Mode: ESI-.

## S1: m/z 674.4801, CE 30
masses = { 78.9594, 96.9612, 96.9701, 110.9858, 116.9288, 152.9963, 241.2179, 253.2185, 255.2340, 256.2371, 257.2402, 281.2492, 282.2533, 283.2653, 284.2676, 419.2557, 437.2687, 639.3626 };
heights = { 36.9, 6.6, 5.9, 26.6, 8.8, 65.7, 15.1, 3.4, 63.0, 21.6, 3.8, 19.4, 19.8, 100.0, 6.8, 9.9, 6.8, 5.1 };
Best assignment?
Formula candidates: C36H69NO8P- (score 0.82, explains 74%). The first would be C36H70NO8P as [M-H]-. Eluted at 7.1 min.

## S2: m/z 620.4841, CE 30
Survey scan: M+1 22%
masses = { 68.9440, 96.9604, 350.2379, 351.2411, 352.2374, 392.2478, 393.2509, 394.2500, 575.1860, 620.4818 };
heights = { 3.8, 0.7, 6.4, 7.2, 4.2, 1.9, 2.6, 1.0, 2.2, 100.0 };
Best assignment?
Ion formula C34H68NO6S-; adduct and structure open. What was isolated is the M+2 isotope of that ion. Eluted at 7.1 min.

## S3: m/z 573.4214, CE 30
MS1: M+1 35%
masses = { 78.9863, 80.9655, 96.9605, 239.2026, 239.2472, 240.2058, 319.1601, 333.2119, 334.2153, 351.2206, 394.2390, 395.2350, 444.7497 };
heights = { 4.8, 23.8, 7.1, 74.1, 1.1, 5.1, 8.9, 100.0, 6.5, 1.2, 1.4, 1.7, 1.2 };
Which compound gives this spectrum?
Formula candidates: C32H61O6S- (score 0.85, explains 75%). The first would be C32H62O6S as [M-H]-. Eluted at 7.1 min.

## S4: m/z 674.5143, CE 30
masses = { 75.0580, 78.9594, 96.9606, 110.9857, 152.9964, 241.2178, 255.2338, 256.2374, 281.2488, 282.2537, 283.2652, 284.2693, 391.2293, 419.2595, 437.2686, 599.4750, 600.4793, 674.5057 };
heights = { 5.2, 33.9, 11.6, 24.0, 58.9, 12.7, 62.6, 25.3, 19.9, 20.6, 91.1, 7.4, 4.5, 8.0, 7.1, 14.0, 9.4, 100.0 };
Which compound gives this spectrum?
Formula candidates: C37H73NO7P- (score 0.89, explains 66%). The first would be C37H74NO7P as [M-H]-. Eluted at 7.1 min.

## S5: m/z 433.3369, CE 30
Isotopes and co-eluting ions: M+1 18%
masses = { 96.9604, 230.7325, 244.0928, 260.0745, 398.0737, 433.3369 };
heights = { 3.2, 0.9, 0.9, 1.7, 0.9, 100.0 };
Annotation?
Best ion formula, uncertain: C24H49O4S-. Eluted at 7.2 min.

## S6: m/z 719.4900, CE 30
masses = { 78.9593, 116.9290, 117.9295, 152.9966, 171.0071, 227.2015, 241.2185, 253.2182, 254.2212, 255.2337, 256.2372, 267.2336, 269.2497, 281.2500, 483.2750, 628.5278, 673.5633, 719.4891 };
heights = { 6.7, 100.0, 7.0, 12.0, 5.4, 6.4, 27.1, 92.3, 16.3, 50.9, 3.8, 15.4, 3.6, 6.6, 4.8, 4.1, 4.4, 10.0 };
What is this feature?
Ion formula C38H72O10P-; adduct and structure open. Likely class: Glycerophospholipids. The spectrum may be mixed. Eluted at 7.2 min.

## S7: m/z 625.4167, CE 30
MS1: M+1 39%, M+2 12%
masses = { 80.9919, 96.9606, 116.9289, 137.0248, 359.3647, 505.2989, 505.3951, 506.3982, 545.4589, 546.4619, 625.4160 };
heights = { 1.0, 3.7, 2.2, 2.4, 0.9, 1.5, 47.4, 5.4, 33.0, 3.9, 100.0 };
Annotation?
Precursor loses SO3 to 545.4589. Formula candidates: C35H61O7S- (score 0.09, explains 74%). Eluted at 7.2 min.

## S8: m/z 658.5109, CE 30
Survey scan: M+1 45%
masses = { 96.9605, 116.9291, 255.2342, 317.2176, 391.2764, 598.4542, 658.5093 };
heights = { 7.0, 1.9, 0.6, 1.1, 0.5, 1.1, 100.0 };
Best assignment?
Formula candidates: C37H72NO6S- (score 0.65, explains 82%). Eluted at 7.3 min.

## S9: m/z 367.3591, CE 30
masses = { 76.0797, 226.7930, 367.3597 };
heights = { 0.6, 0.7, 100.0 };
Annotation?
Best ion formula, uncertain: C24H47O2-. A better scan would help confirm this. The spectrum may be mixed. Eluted at 7.4 min.

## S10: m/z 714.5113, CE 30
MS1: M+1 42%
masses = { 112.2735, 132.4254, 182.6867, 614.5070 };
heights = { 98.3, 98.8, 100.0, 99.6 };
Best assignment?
Ion formula C39H73NO8P-; adduct and structure open. A better scan would help confirm this. Much of the strong signal is not assigned to this ion. Eluted at 7.5 min.

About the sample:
Instrument: Thermo Orbitrap Exploris 120
Treatment: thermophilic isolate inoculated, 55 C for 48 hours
Method: negative ion mode
Group: thermophile
Strain: isolate DR1
Material: sterilized milk culture
Sample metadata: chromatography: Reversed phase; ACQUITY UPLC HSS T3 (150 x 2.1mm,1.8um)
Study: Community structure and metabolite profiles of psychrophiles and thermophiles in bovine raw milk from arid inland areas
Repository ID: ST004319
